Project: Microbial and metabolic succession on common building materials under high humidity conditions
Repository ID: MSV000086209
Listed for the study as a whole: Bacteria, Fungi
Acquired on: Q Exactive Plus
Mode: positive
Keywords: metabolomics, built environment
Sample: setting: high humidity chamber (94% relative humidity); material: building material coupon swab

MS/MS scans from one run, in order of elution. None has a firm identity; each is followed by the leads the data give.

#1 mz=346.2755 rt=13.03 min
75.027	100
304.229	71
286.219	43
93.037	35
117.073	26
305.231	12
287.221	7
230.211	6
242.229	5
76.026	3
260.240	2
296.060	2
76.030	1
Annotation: Losses from the precursor: C3H6 to 304.229. Candidate ion formulas, none certain: C19H40NO2S+ (78% of fragment height). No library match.

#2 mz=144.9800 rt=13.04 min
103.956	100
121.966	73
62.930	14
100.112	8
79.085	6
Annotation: Reads as inorganic or metal-containing ion.

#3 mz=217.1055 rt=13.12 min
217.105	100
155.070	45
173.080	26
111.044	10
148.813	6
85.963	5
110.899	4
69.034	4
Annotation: Small ions: 155.070 C8H11O3+, 111.044 C6H7O2+. Candidate ion formulas, none certain: C10H17O5+ (63% of fragment height). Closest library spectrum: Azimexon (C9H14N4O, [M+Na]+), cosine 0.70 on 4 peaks; too weak to name it.

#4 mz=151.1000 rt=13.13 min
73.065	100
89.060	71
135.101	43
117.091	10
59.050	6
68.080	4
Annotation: No confident formula. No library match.

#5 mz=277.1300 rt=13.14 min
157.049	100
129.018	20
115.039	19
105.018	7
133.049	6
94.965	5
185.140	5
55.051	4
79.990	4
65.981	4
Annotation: Small ions: 115.039 C5H7O3+. No confident formula. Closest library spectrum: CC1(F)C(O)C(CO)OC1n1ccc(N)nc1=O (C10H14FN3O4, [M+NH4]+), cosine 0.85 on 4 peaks; too weak to name it.

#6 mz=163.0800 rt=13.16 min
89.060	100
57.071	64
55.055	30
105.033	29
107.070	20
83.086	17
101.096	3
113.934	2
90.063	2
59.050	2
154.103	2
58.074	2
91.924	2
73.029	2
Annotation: Small ions: 89.060 C4H9O2+, 83.086 C6H11+, 57.071 C4H9+, 55.055 C4H7+. Often a marker: 89.060 (polyethylene glycol unit); isomers are possible. No confident formula. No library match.

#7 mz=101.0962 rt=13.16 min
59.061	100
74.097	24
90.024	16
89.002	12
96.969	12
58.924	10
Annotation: Small ions: 59.061 C2H7N2+. No confident formula. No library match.

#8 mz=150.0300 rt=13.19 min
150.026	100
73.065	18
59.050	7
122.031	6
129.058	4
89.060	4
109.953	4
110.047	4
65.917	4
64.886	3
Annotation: Small ions: 89.060 C4H9O2+, 73.065 C4H9O+, 59.050 C3H7O+. Often a marker: 89.060 (polyethylene glycol unit); isomers are possible. No confident formula. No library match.

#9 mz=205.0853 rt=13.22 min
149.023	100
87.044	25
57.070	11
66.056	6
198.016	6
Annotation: Ion formula C12H13O3+; adduct and structure open.
Chance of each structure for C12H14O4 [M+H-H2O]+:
Diethyl phthalate, CCOC(=O)c1ccccc1C(=O)OCC 0.30
Monobutyl phthalate, CCCCOC(=O)c1ccccc1C(=O)O 0.06
other 0.64
Assigned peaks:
149.023: C8H5O3+ (C4H8 lost)
87.044: C4H7O2+
57.070: C4H9+

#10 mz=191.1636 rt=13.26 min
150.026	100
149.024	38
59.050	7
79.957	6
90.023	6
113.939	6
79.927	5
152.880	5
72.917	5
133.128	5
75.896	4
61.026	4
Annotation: Best ion formula, uncertain: C10H23O3+. This spectrum alone may not be enough to confirm it. Much of the strong signal is not assigned to this ion.

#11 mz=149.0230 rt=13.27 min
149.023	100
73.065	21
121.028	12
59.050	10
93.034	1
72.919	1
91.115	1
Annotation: Ion formula C8H5O3+; adduct and structure open.

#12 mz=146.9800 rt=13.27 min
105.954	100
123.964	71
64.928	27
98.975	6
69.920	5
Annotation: Reads as inorganic or metal-containing ion.

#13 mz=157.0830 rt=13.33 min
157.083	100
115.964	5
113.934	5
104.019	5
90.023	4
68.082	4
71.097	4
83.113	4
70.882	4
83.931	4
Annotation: Ion formula C6H14NaO3+; adduct and structure open. This ion alone may not settle the call.

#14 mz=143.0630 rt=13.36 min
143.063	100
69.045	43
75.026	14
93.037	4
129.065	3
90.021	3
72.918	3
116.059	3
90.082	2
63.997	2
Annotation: C6H11N2S+; most likely C6H10N2S as [M+H]+. No structure assigned. A better scan would help confirm this.
Chance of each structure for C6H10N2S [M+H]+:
1-imidazol-1-ylpropane-2-thiol, CC(S)Cn1ccnc1 0.12
3-imidazol-1-ylpropane-1-thiol, SCCCn1ccnc1 0.07
2-pyrazol-1-ylpropane-2-thiol, CC(C)(S)n1cccn1 0.05
other 0.76
Assigned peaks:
143.063: precursor
75.026: C3H7S+ (C3H4N2 lost)
69.045: C3H5N2+ (C3H6S lost)

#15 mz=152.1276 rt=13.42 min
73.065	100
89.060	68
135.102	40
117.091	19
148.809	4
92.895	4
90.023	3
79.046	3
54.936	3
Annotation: Likely 2-(2-Ethoxyethoxy)ethanol, CCOCCOCCO (C6H14O3, [M+NH4]+). Class: Organooxygen compounds.
Chance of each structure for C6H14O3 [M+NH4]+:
2-(2-Ethoxyethoxy)ethanol, CCOCCOCCO 0.80
other 0.20
Assigned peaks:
135.102: C6H15O3+ (NH3 lost)
117.091: C6H13O2+ (H2O + NH3 lost)
89.060: C4H9O2+ (C2H9NO lost)
73.065: C4H9O+ (piece *CCOCC)

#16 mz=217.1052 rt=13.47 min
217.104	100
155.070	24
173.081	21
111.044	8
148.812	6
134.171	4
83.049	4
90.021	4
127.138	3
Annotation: Small ions: 155.070 C8H11O3+. Candidate ion formulas, none certain: C10H17O5+ (63% of fragment height). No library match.

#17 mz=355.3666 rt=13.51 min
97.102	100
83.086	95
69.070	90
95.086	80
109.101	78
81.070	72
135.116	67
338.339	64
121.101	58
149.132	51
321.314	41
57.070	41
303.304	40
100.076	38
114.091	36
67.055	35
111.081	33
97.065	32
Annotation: Tentatively the lipid FA 22:1 amide (C22H43NO, [M+NH4]+).
Assigned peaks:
149.132: C11H17+
135.116: C10H15+
121.101: C9H13+
114.091: C6H12NO+
111.081: C7H11O+
109.101: C8H13+
100.076: C5H10NO+
97.102: C7H13+
97.065: C6H9O+
95.086: C7H11+
83.086: C6H11+
81.070: C6H9+
69.070: C5H9+
67.055: C5H7+
57.070: C4H9+

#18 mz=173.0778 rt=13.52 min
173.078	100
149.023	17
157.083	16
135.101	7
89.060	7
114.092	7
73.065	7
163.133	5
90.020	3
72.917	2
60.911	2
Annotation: Small ions: 89.060 C4H9O2+, 73.065 C4H9O+. Often a marker: 89.060 (polyethylene glycol unit); isomers are possible. No confident formula. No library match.

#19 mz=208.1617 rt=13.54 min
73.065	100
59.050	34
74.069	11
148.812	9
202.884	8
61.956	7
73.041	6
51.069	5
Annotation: No confident formula. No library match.

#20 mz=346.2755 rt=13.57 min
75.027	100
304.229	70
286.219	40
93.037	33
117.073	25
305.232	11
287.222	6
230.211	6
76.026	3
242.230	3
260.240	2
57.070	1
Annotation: Losses from the precursor: C3H6 to 304.229. Candidate ion formulas, none certain: C19H40NO2S+ (81% of fragment height). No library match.

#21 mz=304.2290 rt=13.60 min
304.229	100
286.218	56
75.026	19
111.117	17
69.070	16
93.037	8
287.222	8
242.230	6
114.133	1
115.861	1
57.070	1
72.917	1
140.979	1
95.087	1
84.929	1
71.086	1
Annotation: Losses from the precursor: H2O to 286.218. Candidate ion formulas, none certain: C16H34NO2S+ (68% of fragment height). If right, neutral C16H33NO2S, [M+H]+. Under C16H34NO2S+: fragments: 286.218 C16H32NOS+, 111.117 C8H15+, 93.037 C3H9OS+, 75.026 C3H7S+, 69.070 C5H9+. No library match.

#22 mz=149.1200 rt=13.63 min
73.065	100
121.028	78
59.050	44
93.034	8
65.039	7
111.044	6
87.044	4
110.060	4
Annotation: No confident formula. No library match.

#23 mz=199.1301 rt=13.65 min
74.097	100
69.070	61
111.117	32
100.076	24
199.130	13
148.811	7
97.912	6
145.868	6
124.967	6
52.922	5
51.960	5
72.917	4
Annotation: No confident formula. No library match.

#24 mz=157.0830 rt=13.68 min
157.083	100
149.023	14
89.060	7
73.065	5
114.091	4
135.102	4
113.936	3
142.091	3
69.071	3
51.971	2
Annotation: Ion formula C6H14NaO3+; adduct and structure open. This ion alone may not settle the call.

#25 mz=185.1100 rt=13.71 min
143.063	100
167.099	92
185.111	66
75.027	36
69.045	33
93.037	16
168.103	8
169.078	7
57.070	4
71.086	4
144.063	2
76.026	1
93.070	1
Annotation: Losses from the precursor: H2O to 167.099, C3H6 to 143.063. Small ions: 69.045 C3H5N2+. No confident formula. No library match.
